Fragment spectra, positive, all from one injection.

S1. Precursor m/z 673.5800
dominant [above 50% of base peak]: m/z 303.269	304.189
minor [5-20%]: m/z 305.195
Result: A weak lead: CE 18:2, C45H76O2, [M+Na]+. What was isolated is the M+2 isotope of that ion. RT 1720 s.

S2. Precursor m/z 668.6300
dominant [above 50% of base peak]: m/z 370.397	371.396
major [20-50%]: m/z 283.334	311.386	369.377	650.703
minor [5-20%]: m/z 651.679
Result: Ion formula probably C45H82NO2+. This scan alone may not settle the call. Some main peaks are unassigned, so the spectrum may be mixed. RT 1712 s.

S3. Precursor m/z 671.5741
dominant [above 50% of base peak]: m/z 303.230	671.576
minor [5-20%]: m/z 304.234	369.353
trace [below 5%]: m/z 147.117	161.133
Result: Main product ions: 369.353 C27H45+, 303.230 C18H32NaO2+, 161.133 C12H17+. A weak lead: CE 18:2, C45H76O2, [M+Na]+. RT 1709 s.

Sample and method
Sample origin: Homo sapiens
MS platform: LTQ Velos ETD
This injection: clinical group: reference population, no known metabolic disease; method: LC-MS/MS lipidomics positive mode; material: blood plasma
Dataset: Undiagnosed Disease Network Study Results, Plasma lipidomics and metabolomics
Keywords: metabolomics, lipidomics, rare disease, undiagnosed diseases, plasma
